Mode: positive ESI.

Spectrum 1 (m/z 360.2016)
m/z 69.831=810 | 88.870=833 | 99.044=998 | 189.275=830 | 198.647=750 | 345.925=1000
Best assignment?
Ion formula probably C17H30NO7+. This scan alone may not settle the call. Much of the strong signal is not assigned to this ion. The spectrum may be mixed. RT 134 s. Collision energy 30.

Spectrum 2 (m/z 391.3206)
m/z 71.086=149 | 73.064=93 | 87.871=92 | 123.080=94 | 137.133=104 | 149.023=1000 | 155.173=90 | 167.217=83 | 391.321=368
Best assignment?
Ion formula probably C25H43O3+. The spectrum may be mixed. RT 134 s. Collision energy 30.

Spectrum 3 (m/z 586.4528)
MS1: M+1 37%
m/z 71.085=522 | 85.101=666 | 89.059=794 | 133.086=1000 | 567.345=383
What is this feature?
C29H64NO10+; most likely C29H60O10 as [M+NH4]+. No structure assigned. Confidence 0.72. RT 134 s. Collision energy 30.
Structure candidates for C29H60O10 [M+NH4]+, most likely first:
  0.30 CCCCCCCCCCCOCCOCCOCCOCCOCCOCCOCCOCCOCCO
  0.70 other
Annotated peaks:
  133.086 C6H13O3+
  89.059 C4H9O2+
  85.101 C6H13+
  71.085 C5H11+

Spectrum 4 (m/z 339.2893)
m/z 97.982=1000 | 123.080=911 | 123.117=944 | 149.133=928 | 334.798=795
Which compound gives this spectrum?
Composition C21H39O3+; not identified further. This scan alone may not settle the call. The spectrum may be mixed. RT 134 s. Collision energy 30.

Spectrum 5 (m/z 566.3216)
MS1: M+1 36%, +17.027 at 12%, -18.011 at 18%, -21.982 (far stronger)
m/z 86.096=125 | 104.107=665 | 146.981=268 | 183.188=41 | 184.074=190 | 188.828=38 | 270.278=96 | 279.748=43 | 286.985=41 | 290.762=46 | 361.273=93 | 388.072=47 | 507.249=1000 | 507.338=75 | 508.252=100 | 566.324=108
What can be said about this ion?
Likely the lipid LPC 20:4 (C28H50NO7P, [M+Na]+). Confidence 0.86. RT 135 s. Collision energy 30.
Annotated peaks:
  566.324 C28H50NNaO7P+ precursor
  507.249 C25H41NaO7P+
  361.273 C23H37O3+
  270.278 C17H36NO+
  146.981 C2H5NaO4P+
  104.107 C5H14NO+
  86.096 C5H12N+

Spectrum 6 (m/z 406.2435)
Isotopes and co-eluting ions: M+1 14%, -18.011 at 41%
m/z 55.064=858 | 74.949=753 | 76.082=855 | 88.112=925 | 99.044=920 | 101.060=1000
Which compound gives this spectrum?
Ion formula probably C19H36NO8+. This scan alone may not settle the call. Confidence 0.83. RT 135 s. Collision energy 30.
Annotated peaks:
  101.060 C5H9O2+
  99.044 C5H7O2+
  88.112 C5H14N+

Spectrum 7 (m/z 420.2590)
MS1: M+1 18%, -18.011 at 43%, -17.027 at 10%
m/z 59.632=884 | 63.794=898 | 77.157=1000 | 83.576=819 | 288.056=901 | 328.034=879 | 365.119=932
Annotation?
Ion formula probably C20H38NO8+. This scan alone may not settle the call. Much of the strong signal is not assigned to this ion. RT 135 s. Collision energy 30.

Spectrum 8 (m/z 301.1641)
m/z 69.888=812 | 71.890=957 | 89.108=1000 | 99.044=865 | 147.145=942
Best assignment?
Ion formula probably C15H25O6+. Another ion of the same compound would help confirm this. The spectrum may be mixed. RT 135 s. Collision energy 30.

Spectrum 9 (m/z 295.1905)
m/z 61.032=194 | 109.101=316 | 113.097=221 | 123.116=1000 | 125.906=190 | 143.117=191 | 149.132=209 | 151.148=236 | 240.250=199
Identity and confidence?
Ion formula probably C17H27O4+. Confidence 0.65. The spectrum may be mixed. RT 136 s. Collision energy 30.
Annotated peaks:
  151.148 C11H19+
  149.132 C11H17+
  123.116 C9H15+
  109.101 C8H13+

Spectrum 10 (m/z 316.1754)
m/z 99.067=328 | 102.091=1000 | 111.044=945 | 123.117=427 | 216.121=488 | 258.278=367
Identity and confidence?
Ion formula probably C15H26NO6+. Confidence 0.81. The spectrum may be mixed. RT 136 s. Collision energy 30.
Annotated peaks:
  123.117 C9H15+
  111.044 C6H7O2+
  102.091 C5H12NO+

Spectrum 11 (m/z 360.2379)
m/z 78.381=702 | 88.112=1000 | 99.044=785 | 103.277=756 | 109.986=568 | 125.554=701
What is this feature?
Ion formula probably C18H34NO6+. This scan alone may not settle the call. Confidence 0.89. The spectrum may be mixed. RT 136 s. Collision energy 30.
Annotated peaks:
  109.986 C4NO3+
  99.044 C5H7O2+
  88.112 C5H14N+

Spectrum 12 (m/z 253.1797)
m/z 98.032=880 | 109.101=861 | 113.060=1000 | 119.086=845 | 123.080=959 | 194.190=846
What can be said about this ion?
Ion formula probably C15H25O3+. Confidence 0.89. The spectrum may be mixed. RT 136 s. Collision energy 30.
Structure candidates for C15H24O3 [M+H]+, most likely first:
  0.30 Bisacurone, CC(C)=CC(=O)CC(C)C1C=CC(C)(O)C(O)C1
  0.70 other
Annotated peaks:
  123.080 C8H11O+
  113.060 C6H9O2+
  109.101 C8H13+

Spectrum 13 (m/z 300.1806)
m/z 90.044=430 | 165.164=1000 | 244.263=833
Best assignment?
Ion formula probably C15H26NO5+. This scan alone may not settle the call. The spectrum may be mixed. RT 136 s. Collision energy 30.

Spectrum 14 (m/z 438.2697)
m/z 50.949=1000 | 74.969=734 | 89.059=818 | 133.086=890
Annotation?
Ion formula probably C20H40NO9+. Another ion of the same compound would help confirm this. Much of the strong signal is not assigned to this ion. The spectrum may be mixed. RT 136 s. Collision energy 30.

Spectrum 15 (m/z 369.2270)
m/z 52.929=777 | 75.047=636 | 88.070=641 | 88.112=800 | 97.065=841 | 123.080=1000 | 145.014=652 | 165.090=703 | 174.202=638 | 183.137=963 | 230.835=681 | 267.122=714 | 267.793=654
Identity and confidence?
Ion formula probably C20H33O6+. Another ion of the same compound would help confirm this. The spectrum may be mixed. RT 136 s. Collision energy 30.

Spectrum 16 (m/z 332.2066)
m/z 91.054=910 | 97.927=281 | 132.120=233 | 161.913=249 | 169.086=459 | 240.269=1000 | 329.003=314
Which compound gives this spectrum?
Ion formula probably C16H30NO6+. This scan alone may not settle the call. The spectrum may be mixed. RT 137 s. Collision energy 30.

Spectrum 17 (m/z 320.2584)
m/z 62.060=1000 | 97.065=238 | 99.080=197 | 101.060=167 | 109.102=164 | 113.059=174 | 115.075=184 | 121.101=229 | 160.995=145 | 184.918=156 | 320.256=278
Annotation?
Tentatively the lipid NAE 18:4 (C20H33NO2, [M+H]+). Confidence 0.51. The spectrum may be mixed. RT 137 s. Collision energy 30.
Annotated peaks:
  320.256 C20H34NO2+ precursor
  121.101 C9H13+
  115.075 C6H11O2+
  113.059 C6H9O2+
  109.102 C8H13+
  101.060 C5H9O2+
  99.080 C6H11O+
  97.065 C6H9O+
  62.060 C2H8NO+

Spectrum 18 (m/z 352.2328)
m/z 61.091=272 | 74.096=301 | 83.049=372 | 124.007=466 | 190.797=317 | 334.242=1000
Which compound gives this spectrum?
Ion formula probably C16H34NO7+. This scan alone may not settle the call. Much of the strong signal is not assigned to this ion. The spectrum may be mixed. RT 137 s. Collision energy 30.

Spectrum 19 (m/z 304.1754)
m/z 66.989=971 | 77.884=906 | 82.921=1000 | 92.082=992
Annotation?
Ion formula probably C14H26NO6+. This scan alone may not settle the call. Much of the strong signal is not assigned to this ion. The spectrum may be mixed. RT 137 s. Collision energy 30.

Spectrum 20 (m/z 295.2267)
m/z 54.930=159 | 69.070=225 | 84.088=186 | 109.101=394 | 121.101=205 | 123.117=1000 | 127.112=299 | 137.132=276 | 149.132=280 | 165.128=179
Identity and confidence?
C18H31O3+; most likely C18H30O3 as [M+H]+. No structure assigned. Confidence 0.78. The spectrum may be mixed. RT 137 s. Collision energy 30.
Annotated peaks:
  165.128 C11H17O+
  149.132 C11H17+
  137.132 C10H17+
  127.112 C8H15O+
  123.117 C9H15+
  121.101 C9H13+
  109.101 C8H13+
  69.070 C5H9+

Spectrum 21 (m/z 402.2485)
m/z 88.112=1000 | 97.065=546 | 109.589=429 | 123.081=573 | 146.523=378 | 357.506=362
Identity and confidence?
Ion formula probably C20H36NO7+. Another ion of the same compound would help confirm this. Confidence 0.69. The spectrum may be mixed. RT 137 s. Collision energy 30.
Annotated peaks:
  123.081 C8H11O+
  97.065 C6H9O+
  88.112 C5H14N+

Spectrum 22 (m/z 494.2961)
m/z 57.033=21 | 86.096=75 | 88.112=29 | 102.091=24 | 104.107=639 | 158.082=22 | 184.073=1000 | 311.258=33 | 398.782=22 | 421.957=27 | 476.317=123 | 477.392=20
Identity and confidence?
Fragments with one fitting formula: 104.107 C5H14NO+, 86.096 C5H12N+. Possible markers: 104.107 (choline). Formula: undetermined. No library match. The spectrum may be mixed. RT 137 s. Collision energy 30.

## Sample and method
Organism: Caenorhabditis elegans
Instrument: Thermo Orbitrap ID-X Tribrid
Medium: NGM plates with OP50, 51 mM NaCl
Time: day 1 adult
Genotype: wild type
Material: whole worms (day 1 adults)
Method: positive mode lipidomics, C18
Sample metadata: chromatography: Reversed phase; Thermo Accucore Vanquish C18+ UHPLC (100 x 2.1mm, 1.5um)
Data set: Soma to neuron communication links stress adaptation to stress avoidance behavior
